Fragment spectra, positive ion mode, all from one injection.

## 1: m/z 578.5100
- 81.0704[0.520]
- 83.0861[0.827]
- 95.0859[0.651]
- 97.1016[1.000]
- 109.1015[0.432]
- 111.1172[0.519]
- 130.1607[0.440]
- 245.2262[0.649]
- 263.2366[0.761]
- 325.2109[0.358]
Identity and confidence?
Tentative composition C36H68NO4+. RT 7.5 min.
Assigned peaks: 81.0704 = C6H9+; 83.0861 = C6H11+; 95.0859 = C7H11+; 97.1016 = C7H13+; 109.1015 = C8H13+; 111.1172 = C8H15+; 245.2262 = C18H29+; 263.2366 = C18H31O+

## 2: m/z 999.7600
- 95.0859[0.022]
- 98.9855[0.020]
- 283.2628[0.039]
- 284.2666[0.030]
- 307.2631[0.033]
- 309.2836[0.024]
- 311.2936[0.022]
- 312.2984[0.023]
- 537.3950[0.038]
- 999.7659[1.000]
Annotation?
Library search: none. No confident formula. Low-mass fragments fit 95.0859 C7H11+. RT 7.6 min.

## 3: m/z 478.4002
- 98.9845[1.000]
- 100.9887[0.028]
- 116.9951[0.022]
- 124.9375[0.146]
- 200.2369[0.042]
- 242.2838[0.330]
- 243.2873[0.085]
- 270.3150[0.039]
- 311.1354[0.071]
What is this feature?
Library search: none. Candidate ion formulas, none certain: C26H57NO4P+ (61% of fragment height). RT 7.7 min.

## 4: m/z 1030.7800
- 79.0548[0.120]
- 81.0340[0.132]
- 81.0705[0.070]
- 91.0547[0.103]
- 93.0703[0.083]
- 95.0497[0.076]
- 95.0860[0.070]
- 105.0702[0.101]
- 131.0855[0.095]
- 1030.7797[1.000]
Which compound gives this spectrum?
Tentatively CCCCCCCCCCCCCCCCCC(=O)OCCOCCOCCOCCOCCOCCOCCOCCOCCOCCOCCOC(=O)CCCCCCCCCCCCCCC or a related isomer (C56H110O14, [M+Na]+). The selected precursor is its M+1 isotope peak. RT 7.7 min.

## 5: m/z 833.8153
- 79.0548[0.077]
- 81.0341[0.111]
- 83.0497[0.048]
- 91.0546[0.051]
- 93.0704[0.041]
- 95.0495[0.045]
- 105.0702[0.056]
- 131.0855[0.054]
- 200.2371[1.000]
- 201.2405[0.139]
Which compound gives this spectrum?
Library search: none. No confident formula. Low-mass fragments fit 131.0855 C10H11+, 105.0702 C8H9+, 91.0546 C7H7+, 81.0341 C5H5O+, 79.0548 C6H7+. RT 7.7 min.

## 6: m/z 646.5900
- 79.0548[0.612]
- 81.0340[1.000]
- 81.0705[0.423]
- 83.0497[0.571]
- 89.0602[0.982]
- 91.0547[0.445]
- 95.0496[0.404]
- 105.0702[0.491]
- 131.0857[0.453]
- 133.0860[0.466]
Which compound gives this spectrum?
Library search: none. No confident formula. Low-mass fragments fit 131.0857 C10H11+, 105.0702 C8H9+, 95.0496 C6H7O+, 91.0547 C7H7+, 89.0602 C4H9O2+, 83.0497 C5H7O+, 81.0705 C6H9+, 81.0340 C5H5O+, 79.0548 C6H7+. Possible markers: 91.0547 (benzyl or tropylium), 89.0602 (polyethylene glycol unit). RT 7.7 min.

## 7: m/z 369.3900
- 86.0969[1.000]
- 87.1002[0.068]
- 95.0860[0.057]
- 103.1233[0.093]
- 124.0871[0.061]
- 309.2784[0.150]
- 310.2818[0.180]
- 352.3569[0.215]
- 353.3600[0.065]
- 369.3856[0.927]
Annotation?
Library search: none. No confident formula. Low-mass fragments fit 103.1233 C5H15N2+, 95.0860 C7H11+, 86.0969 C5H12N+. Possible markers: 86.0969 (leucine or isoleucine immonium). RT 7.8 min.

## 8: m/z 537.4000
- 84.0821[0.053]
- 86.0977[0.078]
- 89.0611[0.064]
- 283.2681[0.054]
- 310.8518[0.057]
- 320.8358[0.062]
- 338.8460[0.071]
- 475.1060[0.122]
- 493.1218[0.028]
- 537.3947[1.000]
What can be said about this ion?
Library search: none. No confident formula. RT 7.8 min.

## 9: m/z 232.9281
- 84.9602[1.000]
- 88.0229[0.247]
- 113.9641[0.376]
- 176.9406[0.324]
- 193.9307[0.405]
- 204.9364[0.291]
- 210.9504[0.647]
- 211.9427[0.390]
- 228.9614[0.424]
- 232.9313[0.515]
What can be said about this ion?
Reads as inorganic or metal-containing ion. RT 8.2 min.

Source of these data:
Source: Homo sapiens
MS platform: Q Exactive
Preparation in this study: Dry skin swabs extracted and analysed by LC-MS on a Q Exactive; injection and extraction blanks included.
Material: skin swab, left hip (dry swab)
Time: 14 days since placement
Clinical group: post rupture
Data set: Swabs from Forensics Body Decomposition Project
Keywords: Corpse, Swab, Decomposition
